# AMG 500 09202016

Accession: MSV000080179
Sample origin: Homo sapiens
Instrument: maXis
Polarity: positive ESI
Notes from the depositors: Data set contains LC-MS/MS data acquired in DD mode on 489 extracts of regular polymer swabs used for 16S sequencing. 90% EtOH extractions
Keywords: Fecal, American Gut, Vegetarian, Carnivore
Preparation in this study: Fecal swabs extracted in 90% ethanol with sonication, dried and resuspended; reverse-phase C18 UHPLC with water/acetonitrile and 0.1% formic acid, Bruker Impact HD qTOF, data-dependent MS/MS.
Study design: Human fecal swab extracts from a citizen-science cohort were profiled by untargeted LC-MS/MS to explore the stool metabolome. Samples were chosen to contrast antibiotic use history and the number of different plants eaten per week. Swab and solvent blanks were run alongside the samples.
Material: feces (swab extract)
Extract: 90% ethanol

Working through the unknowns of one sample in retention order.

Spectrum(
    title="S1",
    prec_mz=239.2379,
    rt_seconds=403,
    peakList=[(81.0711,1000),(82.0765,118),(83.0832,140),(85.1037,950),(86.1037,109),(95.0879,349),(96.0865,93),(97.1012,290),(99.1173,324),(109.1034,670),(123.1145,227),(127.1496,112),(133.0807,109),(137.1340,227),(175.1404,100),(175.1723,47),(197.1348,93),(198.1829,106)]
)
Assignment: Ion formula C16H31O+; adduct and structure open. This scan alone may not settle the call. Some main peaks are unassigned, so the spectrum may be mixed.

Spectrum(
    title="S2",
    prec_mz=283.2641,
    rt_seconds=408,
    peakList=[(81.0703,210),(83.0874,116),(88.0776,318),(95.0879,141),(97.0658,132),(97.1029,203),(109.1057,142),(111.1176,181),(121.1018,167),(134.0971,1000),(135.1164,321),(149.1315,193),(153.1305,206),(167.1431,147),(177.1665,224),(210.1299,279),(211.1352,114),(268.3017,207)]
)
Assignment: Ion formula C18H35O2+; adduct and structure open.

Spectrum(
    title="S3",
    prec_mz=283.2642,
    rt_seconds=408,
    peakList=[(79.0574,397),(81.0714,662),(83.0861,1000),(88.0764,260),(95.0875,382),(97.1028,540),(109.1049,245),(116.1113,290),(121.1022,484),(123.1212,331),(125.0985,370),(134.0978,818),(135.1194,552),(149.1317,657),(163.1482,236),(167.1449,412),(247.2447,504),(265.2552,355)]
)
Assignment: Ion formula C18H35O2+; adduct and structure open.

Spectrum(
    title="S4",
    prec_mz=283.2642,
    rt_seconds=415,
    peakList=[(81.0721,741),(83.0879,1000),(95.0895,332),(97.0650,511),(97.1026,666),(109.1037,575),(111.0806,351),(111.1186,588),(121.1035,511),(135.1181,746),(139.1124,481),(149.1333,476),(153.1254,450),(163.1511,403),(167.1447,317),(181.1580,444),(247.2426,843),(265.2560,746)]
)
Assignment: Ion formula C18H35O2+; adduct and structure open. This scan alone may not settle the call. Some main peaks are unassigned, so the spectrum may be mixed.

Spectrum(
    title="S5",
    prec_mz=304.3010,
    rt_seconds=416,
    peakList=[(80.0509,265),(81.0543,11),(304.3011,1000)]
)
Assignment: Ion formula C21H38N+; adduct and structure open. This scan alone may not settle the call.
Peak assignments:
  304.3011 = C21H38N+ (precursor)
  80.0509 = C5H6N+

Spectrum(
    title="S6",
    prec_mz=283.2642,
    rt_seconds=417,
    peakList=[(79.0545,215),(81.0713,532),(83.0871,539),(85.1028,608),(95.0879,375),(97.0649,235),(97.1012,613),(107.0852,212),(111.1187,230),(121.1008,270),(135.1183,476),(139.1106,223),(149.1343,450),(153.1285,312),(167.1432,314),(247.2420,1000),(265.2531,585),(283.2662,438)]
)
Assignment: Ion formula C18H35O2+; adduct and structure open.

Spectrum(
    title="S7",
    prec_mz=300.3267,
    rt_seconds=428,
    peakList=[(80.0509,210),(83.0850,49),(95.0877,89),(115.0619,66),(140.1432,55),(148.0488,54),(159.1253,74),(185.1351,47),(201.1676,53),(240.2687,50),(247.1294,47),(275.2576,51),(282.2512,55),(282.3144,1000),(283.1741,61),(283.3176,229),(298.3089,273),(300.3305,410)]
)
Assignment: Best ion formula, uncertain: C19H42NO+.

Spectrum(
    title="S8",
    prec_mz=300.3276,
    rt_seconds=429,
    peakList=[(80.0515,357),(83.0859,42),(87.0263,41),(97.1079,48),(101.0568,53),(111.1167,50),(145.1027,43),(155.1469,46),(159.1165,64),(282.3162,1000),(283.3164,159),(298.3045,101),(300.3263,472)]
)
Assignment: Best ion formula, uncertain: C19H42NO+. This scan alone may not settle the call.
Peak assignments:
  300.3263 = C19H42NO+ (precursor)
  282.3162 = C19H40N+ (loss of H2O)
  111.1167 = C8H15+ (loss of C11H27NO)
  83.0859 = C6H11+

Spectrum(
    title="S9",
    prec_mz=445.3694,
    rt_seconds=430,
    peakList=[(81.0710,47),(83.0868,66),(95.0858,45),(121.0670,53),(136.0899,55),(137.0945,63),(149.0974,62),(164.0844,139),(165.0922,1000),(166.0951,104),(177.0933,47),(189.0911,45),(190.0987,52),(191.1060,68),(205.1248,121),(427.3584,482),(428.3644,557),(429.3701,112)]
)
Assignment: Likely formula C29H48O3 ([M+H]+, ion C29H49O3+). Likely class: Prenol lipids.
Peak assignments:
  427.3584 = C29H47O2+ (loss of H2O)
  189.0911 = C12H13O2+
  165.0922 = C10H13O2+
  164.0844 = C10H12O2+•
  149.0974 = C10H13O+
  95.0858 = C7H11+
  83.0868 = C6H11+
  81.0710 = C6H9+
Ranked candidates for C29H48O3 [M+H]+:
  0.17 Cc1c(C)c2c(c(C)c1O)CC(=O)C(C)(CCCC(C)CCCC(C)CCCC(C)C)O2
  0.06 Cc1c(C)c2c(c(C)c1O)CCC(C)(CCCC(C)CCCC(C)CCCC1(C)CO1)O2 (in silico)
  0.77 none of these

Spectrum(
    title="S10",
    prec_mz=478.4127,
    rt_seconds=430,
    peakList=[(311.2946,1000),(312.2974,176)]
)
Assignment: Ion formula C26H56NO6+; adduct and structure open. Some main peaks are unassigned, so the spectrum may be mixed.

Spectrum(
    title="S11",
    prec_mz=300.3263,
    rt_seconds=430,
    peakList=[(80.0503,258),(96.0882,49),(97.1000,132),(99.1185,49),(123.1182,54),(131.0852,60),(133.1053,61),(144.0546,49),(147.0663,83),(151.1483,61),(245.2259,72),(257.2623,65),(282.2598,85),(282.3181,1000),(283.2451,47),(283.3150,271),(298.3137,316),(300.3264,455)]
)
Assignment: Best ion formula, uncertain: C19H42NO+.
Peak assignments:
  300.3264 = C19H42NO+ (precursor)
  282.3181 = C19H40N+ (loss of H2O)
  151.1483 = C11H19+ (loss of C8H23NO)
  123.1182 = C9H15+ (loss of C10H27NO)

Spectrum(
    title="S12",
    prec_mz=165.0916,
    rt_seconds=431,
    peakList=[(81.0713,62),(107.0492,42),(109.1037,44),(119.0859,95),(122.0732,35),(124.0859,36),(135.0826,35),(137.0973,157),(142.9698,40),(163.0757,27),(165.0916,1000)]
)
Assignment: Likely formula C10H12O2 ([M+H]+, ion C10H13O2+).
Peak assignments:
  165.0916 = C10H13O2+ (precursor)
  137.0973 = C9H13O+ (loss of CO)
  122.0732 = C8H10O+•
  119.0859 = C9H11+ (loss of CH2O2)
  107.0492 = C7H7O+ (loss of C3H6O)
  81.0713 = C6H9+ (loss of C4H4O2)

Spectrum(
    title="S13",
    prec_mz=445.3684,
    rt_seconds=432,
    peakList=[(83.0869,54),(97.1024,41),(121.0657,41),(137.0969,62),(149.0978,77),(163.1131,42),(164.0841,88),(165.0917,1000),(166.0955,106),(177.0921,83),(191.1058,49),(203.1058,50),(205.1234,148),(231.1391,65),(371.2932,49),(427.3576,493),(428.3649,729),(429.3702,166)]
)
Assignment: Likely formula C29H48O3 ([M+H]+, ion C29H49O3+).
Peak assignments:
  427.3576 = C29H47O2+ (loss of H2O)
  231.1391 = C15H19O2+
  205.1234 = C13H17O2+
  177.0921 = C11H13O2+
  165.0917 = C10H13O2+
  163.1131 = C11H15O+
  149.0978 = C10H13O+
  137.0969 = C9H13O+
  121.0657 = C8H9O+
  97.1024 = C7H13+
  83.0869 = C6H11+
Ranked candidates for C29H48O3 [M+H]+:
  0.04 Cc1c(C)c2c(c(C)c1O)CC(=O)C(C)(CCCC(C)CCCC(C)CCCC(C)C)O2
  0.03 Cc1c(C)c2c(c(C)c1O)CCC(C)(CCCC(C)CCCC(C)CCCC(C)C=O)O2 (in silico)
  0.03 Cc1c(C)c2c(c(C)c1O)CCC(C)(CCCC(C)CCCC(C)CCCC1(C)CO1)O2 (in silico)
  0.90 none of these

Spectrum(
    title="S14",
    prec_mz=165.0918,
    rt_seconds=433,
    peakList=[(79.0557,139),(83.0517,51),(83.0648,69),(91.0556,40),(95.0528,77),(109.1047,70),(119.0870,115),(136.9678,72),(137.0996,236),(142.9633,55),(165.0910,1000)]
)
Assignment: Likely formula C10H12O2 ([M+H]+, ion C10H13O2+).

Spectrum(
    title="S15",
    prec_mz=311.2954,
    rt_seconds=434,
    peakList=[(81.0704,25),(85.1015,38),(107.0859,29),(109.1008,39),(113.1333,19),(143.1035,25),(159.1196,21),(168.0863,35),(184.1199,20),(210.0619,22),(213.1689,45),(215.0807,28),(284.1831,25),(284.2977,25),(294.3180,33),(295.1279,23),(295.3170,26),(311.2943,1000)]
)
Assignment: Best ion formula, uncertain: C20H39O2+.

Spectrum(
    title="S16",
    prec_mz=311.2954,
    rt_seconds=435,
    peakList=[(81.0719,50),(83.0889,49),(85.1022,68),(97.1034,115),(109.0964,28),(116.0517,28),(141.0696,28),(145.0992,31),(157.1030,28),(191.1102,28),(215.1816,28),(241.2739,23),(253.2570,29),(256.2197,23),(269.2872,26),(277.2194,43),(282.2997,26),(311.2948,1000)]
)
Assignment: Likely formula C20H38O2 ([M+H]+, ion C20H39O2+).

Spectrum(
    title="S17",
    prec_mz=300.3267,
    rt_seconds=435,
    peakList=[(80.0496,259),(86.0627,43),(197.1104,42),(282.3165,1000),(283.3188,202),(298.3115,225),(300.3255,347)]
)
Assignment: Best ion formula, uncertain: C19H42NO+. This scan alone may not settle the call.
Peak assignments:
  300.3255 = C19H42NO+ (precursor)
  282.3165 = C19H40N+ (loss of H2O)

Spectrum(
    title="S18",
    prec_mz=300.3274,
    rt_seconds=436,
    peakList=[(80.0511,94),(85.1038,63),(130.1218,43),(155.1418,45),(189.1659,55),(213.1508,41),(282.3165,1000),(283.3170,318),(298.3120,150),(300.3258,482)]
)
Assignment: Best ion formula, uncertain: C19H42NO+. This scan alone may not settle the call.
Peak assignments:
  300.3258 = C19H42NO+ (precursor)
  282.3165 = C19H40N+ (loss of H2O)

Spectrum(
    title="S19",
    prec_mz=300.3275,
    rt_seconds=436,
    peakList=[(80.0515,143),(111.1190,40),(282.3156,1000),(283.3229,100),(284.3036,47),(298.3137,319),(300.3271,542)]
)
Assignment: Best ion formula, uncertain: C19H42NO+. This scan alone may not settle the call.
Peak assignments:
  300.3271 = C19H42NO+ (precursor)
  282.3156 = C19H40N+ (loss of H2O)

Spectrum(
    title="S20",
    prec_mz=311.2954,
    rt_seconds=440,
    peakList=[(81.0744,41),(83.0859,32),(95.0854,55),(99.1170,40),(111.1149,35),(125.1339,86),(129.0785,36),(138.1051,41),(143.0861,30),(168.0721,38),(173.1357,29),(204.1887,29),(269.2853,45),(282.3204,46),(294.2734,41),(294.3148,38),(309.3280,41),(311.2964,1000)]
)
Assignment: Ion formula C20H39O2+; adduct and structure open.

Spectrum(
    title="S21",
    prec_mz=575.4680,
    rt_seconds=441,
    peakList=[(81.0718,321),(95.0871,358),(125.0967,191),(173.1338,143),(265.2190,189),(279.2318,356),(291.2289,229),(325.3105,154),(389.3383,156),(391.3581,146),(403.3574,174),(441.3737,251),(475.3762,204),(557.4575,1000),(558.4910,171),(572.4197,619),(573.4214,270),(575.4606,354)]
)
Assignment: Best ion formula, uncertain: C36H63O5+.

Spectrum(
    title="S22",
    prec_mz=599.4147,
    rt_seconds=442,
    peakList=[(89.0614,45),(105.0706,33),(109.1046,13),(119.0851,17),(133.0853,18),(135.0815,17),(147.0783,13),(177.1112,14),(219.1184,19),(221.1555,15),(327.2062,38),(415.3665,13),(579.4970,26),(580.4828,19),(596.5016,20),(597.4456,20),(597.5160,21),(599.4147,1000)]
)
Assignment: Small ions: 135.0815 C9H11O+, 105.0706 C8H9+.

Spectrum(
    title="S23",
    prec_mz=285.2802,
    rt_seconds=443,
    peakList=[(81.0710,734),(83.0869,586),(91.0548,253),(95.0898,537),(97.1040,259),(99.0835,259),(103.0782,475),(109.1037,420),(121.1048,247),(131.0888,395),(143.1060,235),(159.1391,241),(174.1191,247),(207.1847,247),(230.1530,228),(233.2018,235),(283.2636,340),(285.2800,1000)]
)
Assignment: Ion formula C18H37O2+; adduct and structure open.

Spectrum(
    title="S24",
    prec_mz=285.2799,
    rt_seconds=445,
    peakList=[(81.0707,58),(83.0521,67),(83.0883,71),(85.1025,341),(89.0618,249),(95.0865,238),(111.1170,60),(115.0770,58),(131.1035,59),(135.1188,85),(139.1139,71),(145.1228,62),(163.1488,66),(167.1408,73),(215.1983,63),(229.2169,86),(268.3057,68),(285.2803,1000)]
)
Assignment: Ion formula C18H37O2+; adduct and structure open.

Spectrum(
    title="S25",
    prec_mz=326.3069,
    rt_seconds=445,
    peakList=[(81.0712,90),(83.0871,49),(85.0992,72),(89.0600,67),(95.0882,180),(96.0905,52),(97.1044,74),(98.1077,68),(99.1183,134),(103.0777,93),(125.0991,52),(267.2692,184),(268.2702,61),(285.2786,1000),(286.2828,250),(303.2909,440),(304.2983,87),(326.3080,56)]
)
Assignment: Best ion formula, uncertain: C20H40NO2+. This scan alone may not settle the call.
